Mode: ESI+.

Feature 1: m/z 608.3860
m/z 89.0604=425 C4H9O2+; 120.0801=229; 129.1022=326; 133.0850=999 C6H13O3+; 136.0752=507; 177.1148=314 C11H15NO+•; 187.1077=190; 201.1238=197; 591.3586=261 C26H55O14+ (loss of NH3); 608.3846=193 precursor.
ID: Tentative composition C26H58NO14+. Likely class: Organooxygen compounds. RT 3.9 min.

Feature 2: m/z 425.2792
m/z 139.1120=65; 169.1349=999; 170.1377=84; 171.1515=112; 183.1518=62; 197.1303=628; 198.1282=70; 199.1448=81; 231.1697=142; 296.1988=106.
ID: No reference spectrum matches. No formula scored well. Low-mass fragments fit 139.1120 C9H15O+. RT 3.7 min.

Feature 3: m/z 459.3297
m/z 95.0855=79 C7H11+; 98.9846=277; 109.1013=67 C8H13+; 127.0154=312; 155.0104=569; 183.0413=434; 201.0519=129; 337.2739=999 C21H37O3+; 338.2749=66; 459.3305=95 precursor.
ID: Tentative composition C23H48NaO7+. This ion alone may not settle the call. RT 7.5 min.

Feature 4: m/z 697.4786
m/z 121.1010=82 C9H13+; 183.0420=94 C5H12O5P+; 261.2227=89; 311.2565=98; 333.2054=110 C20H29O4+; 335.2585=104 C21H35O3+; 389.2314=88; 571.4706=999 C37H63O4+; 572.4757=423; 573.4784=107.
ID: Tentatively CCC=CCC=CCC=CCCCCCCCC(=O)OC(COC(=O)CCCCCCCC=CCCCCCC)COP(=O)(O)OCC or a related isomer (C39H69O8P, [M+H]+). Likely class: Glycerophospholipids. RT 8.0 min.
Ranked candidates for C39H69O8P [M+H]+: CCC=CCC=CCC=CCCCCCCCC(=O)OC(COC(=O)CCCCCCCC=CCCCCCC)COP(=O)(O)OCC: 0.33; CCC=CCC=CCC=CCCCCCCCC(=O)OCC(COP(=O)(O)OCC)OC(=O)CCCCCCCC=CCCCCCC (in silico): 0.05; other: 0.62

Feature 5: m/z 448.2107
m/z 116.0167=273 C4H6NOS+; 144.0101=283; 145.0611=150 C5H9N2O3+; 155.0880=138; 162.0221=999 C5H8NO3S+; 173.0982=184; 199.1139=292; 216.1415=125 C11H22NOS+; 302.1430=131 C14H24NO4S+; 373.1775=175.
ID: C19H34N3O7S+; most likely C19H33N3O7S as [M+H]+. No structure assigned. Likely class: Carboxylic acids and derivatives. RT 4.0 min.
Ranked candidates for C19H33N3O7S [M+H]+: CCCCCCC(CC=O)SCC(NC(=O)CCC(N)C(=O)O)C(=O)NCC(=O)O: 0.30; other: 0.70

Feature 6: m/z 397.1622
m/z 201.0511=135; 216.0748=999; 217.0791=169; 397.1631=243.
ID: Likely C=CCc1cc(OC)c(OC(C)C(O)c2ccc(O)c(OC)c2)c(OC)c1 (C21H26O6, [M+Na]+). RT 6.2 min.

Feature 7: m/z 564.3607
m/z 86.0993=137; 89.0598=324 C4H9O2+; 120.0817=161; 129.1001=266; 133.0856=999 C6H13O3+; 169.0950=172; 177.1114=420 C8H17O4+; 183.1470=198; 286.1764=218; 547.3321=253 C24H51O13+ (loss of NH3).
ID: Likely dodecaethylene glycol, OCCOCCOCCOCCOCCOCCOCCOCCOCCOCCOCCOCCO (C24H50O13, [M+NH4]+). Likely class: Organooxygen compounds. RT 3.8 min.
Ranked candidates for C24H50O13 [M+NH4]+: dodecaethylene glycol, OCCOCCOCCOCCOCCOCCOCCOCCOCCOCCOCCOCCO: 0.79; other: 0.21

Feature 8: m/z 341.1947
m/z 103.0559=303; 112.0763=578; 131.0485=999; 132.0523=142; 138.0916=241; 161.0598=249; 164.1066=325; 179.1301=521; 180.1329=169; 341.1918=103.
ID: Tentative composition C21H26NO3+. The selected precursor is its M+1 isotope peak. RT 7.1 min.

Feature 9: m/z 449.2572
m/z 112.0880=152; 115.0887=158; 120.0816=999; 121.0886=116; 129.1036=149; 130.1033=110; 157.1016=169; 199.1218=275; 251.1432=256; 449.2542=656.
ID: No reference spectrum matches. No formula scored well. Low-mass fragments fit 157.1016 C12H13+. RT 3.7 min.

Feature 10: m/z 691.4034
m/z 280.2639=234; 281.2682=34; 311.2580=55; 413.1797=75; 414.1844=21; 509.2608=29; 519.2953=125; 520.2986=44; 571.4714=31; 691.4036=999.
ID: Tentative composition C36H60NaO11+. A better scan would help confirm this. RT 8.0 min.

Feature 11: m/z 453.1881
m/z 118.0406=46; 133.0649=150 C9H9O+; 150.0663=44; 161.0612=45; 165.0919=158 C10H13O2+; 178.0990=54; 193.0858=999 C11H13O3+; 194.0904=120; 313.2747=156.
ID: [M+Na]+ of C24H30O7; best candidate, uncertain: C=CCc1cc(OC)c(OC(C)C(OC(C)=O)c2ccc(OC)c(OC)c2)c(OC)c1. Likely class: Benzene and substituted derivatives. RT 7.0 min.
Ranked candidates for C24H30O7 [M+Na]+: C=CCc1cc(OC)c(OC(C)C(OC(C)=O)c2ccc(OC)c(OC)c2)c(OC)c1: 0.53; C=CCc1ccc(OC)c(OC(C)C(OC(C)=O)c2ccc(OC)c(OC)c2)c1OC: 0.10; other: 0.37

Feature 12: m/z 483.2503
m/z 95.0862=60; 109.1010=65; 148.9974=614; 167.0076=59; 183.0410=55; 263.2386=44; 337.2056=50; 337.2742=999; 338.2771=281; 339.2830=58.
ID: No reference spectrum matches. No formula scored well. Low-mass fragments fit 109.1010 C8H13+, 95.0862 C7H11+. RT 7.4 min.

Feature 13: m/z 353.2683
m/z 81.0704=347 C6H9+; 93.0693=257 C7H9+; 95.0854=326 C7H11+; 107.0855=448 C8H11+; 109.1014=337 C8H13+; 121.1008=434 C9H13+; 135.1171=444 C10H15+; 147.1172=297 C11H15+; 149.1334=419 C11H17+; 261.2204=999.
ID: Composition C21H37O4+; not identified further. Likely class: Fatty Acyls. RT 6.8 min.

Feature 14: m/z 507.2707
m/z 95.0849=81 C7H11+; 98.9835=128 H4O4P+; 109.1035=97; 135.1176=82 C10H15+; 149.1328=78 C11H17+; 155.0111=189 C3H8O5P+; 173.0213=115 C3H10O6P+; 184.0726=121 C9H12O4+•; 335.2580=999 C21H35O3+; 336.2615=382.
ID: Probably LPG 18:3, C24H43O9P, as [M+H]+. RT 6.6 min.

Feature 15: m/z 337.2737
m/z 81.0709=597 C6H9+; 91.0554=202; 93.0712=351; 95.0866=803 C7H11+; 105.0692=246 C8H9+; 107.0862=181 C8H11+; 109.1019=404 C8H13+; 121.1004=287 C9H13+; 147.1165=168 C11H15+; 337.2730=999 precursor.
ID: Tentative composition C21H37O3+. Possibly formed in the source. RT 7.4 min.

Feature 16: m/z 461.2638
m/z 148.9972=256 C2H7NaO4P+; 223.0334=98 C5H13NaO6P+; 313.2730=338 C19H37O3+; 314.2762=89; 335.2599=37; 337.2735=58; 353.2662=108 C19H38NaO4+; 415.2234=34 C19H37NaO6P+ (loss of C2H6O); 443.2530=64 C21H41NaO6P+ (loss of H2O); 461.2639=999 precursor.
ID: Tentatively CCCCCCCCCCCCCCCC(=O)OCC(O)COP(=O)(O)OCC or a related isomer (C21H43O7P, [M+Na]+). Likely class: Glycerophospholipids. RT 7.8 min.
Ranked candidates for C21H43O7P [M+Na]+: CCCCCCCCCCCCCCCC(=O)OCC(O)COP(=O)(O)OCC: 0.66; other: 0.34

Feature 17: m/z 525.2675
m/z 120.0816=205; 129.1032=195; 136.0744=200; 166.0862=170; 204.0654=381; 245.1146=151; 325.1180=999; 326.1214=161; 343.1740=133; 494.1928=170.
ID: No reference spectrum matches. No formula scored well. RT 4.1 min.

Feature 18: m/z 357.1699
m/z 105.0689=84; 124.0500=90; 133.0647=462 C9H9O+; 134.0716=75; 150.0659=208; 151.0751=89 C9H11O2+; 161.0556=79; 165.0898=379; 193.0860=999 C11H13O3+; 194.0849=91.
ID: Composition C21H25O5+; not identified further. A better scan would help confirm this. RT 6.2 min.

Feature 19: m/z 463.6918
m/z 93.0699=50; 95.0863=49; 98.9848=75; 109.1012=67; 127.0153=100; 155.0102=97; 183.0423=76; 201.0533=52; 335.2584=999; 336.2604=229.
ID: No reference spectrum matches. No formula scored well. Low-mass fragments fit 109.1012 C8H13+, 93.0699 C7H9+. RT 7.0 min.

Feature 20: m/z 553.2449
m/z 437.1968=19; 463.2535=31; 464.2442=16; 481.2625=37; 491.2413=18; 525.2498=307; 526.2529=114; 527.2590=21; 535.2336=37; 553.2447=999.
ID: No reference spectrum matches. No formula scored well. Neutral losses: H2O to 535.2336, CO to 525.2498. RT 8.0 min.

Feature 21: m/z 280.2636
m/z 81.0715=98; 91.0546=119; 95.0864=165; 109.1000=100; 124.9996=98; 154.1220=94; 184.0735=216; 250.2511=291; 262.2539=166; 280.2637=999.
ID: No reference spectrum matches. No formula scored well. Neutral losses: H2O to 262.2539. RT 6.4 min.

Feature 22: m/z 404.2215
m/z 137.0595=466 C8H9O2+; 169.0900=65; 210.0923=85 C14H12NO+; 224.1467=58; 268.1688=427 C18H22NO+; 269.1729=91; 280.1688=86 C19H22NO+; 306.1465=56; 386.2127=66 C26H28NO2+ (loss of H2O); 404.2216=999 precursor.
ID: Tentative composition C26H30NO3+. RT 7.0 min.

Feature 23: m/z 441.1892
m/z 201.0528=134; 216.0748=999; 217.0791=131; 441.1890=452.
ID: [M+Na]+ of C23H30O7; best candidate, uncertain: C=CCc1cc(OC)c(OC(C)C(O)c2cc(OC)c(OC)c(OC)c2)c(OC)c1. RT 6.7 min.

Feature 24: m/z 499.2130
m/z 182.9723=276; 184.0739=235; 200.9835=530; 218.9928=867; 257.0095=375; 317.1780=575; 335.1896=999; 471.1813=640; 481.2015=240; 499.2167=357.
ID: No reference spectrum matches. No formula scored well. Neutral losses: H2O to 481.2015, C2H4 to 471.1813. RT 7.1 min.

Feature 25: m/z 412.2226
m/z 72.0819=43; 86.0986=67; 120.0808=999 C8H10N+; 121.0824=125; 166.0849=47; 219.1480=315; 220.1552=56 C10H22NO4+.
ID: C23H30N3O4+; most likely C23H29N3O4 as [M+H]+. No structure assigned. A better scan would help confirm this. RT 4.2 min.
Ranked candidates for C23H29N3O4 [M+H]+: Phe-Val-Phe, CC(C)C(NC(=O)C(N)Cc1ccccc1)C(=O)NC(Cc1ccccc1)C(=O)O: 0.21; Phe-Phe-Val, CC(C)C(NC(=O)C(Cc1ccccc1)NC(=O)C(N)Cc1ccccc1)C(=O)O: 0.17; Val-Phe-Phe, CC(C)C(N)C(=O)NC(Cc1ccccc1)C(=O)NC(Cc1ccccc1)C(=O)O: 0.04; other: 0.58

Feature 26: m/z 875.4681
m/z 169.1341=721 C9H17N2O+; 197.1294=919 C10H17N2O2+; 286.1759=999 C13H24N3O4+; 296.1970=879 C15H26N3O3+; 396.2249=393 C18H30N5O5+; 409.2827=453; 466.7579=259; 502.2776=296 C26H38N4O6+•; 595.2728=265; 635.3738=291.
ID: Tentatively Dicoumaroyl Spermidine, O=C(C=Cc1ccc(O)cc1)NCCCCNCCCNC(=O)C=Cc1ccc(O)cc1 or a related isomer (C25H31N3O4, [2M+H]+). This ion alone may not settle the call. RT 4.2 min.

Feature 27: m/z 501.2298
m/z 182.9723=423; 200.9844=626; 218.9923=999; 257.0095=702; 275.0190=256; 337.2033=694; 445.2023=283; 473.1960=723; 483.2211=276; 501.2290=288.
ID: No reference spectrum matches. No formula scored well. RT 7.5 min.

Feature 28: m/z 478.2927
m/z 98.9836=134 H4O4P+; 127.0154=212 C2H8O4P+; 148.9966=145; 155.0099=299 C3H8O5P+; 183.0413=384 C5H12O5P+; 201.0506=131; 261.2197=86; 335.1920=85; 335.2581=999 C21H35O3+; 336.2614=247.
ID: Tentatively CCC=CCC=CCC=CCCCCCCCC(=O)OCC(O)COP(=O)(O)OCC or a related isomer (C23H41O7P, [M+NH4]+). RT 7.1 min.
Ranked candidates for C23H41O7P [M+NH4]+: CCC=CCC=CCC=CCCCCCCCC(=O)OCC(O)COP(=O)(O)OCC: 0.56; other: 0.44

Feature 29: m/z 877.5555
m/z 155.0095=76 C3H8O5P+; 183.0414=685 C5H12O5P+; 184.0459=50; 201.0510=124; 313.2735=999 C19H37O3+; 314.2776=213; 421.2707=275 C21H42O6P+; 422.2738=68.
ID: Tentatively CCCCCCCCCCCCCCCC(=O)OCC(O)COP(=O)(O)OCC or a related isomer (C21H43O7P, [2M+H]+). This ion alone may not settle the call. RT 7.9 min.

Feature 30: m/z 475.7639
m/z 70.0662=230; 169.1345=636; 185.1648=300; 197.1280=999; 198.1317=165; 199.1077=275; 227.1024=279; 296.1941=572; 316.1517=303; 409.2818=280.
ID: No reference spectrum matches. No formula scored well. RT 3.9 min.

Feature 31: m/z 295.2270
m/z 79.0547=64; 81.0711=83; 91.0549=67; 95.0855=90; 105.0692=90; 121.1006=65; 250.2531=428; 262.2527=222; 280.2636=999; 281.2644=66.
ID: Composition C18H31O3+; not identified further. A better scan would help confirm this. Much of the strong signal is not assigned to this ion. RT 6.4 min.

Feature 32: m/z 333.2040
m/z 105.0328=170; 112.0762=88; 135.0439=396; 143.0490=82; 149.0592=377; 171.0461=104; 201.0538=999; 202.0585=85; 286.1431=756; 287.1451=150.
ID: Tentative composition C18H30NaO4+. A better scan would help confirm this. Much of the strong signal is not assigned to this ion. RT 6.1 min.

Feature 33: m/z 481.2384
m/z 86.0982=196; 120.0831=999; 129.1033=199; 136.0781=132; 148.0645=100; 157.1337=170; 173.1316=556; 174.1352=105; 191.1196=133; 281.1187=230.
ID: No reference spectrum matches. No formula scored well. Neutral losses: C12H20O10 to 157.1337. Low-mass fragments fit 157.1337 C8H17N2O+. RT 3.7 min.

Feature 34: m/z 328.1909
m/z 103.0545=259 C8H7+; 104.0577=40; 131.0492=999 C9H7O+; 132.0510=72; 152.1062=62 C9H14NO+; 161.0590=264 C10H9O2+; 167.1306=54.
ID: Composition C20H26NO3+; not identified further. Likely class: Benzodioxoles. A better scan would help confirm this. RT 6.8 min.

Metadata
Source given for the study: food metagenome
Instrument: maXis
Study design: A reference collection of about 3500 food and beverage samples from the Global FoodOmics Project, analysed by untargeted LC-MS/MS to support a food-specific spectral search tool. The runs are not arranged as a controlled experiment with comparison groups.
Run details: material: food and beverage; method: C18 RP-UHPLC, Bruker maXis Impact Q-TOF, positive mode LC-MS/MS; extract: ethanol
Study: Global Foodomics dataset 3500
MassIVE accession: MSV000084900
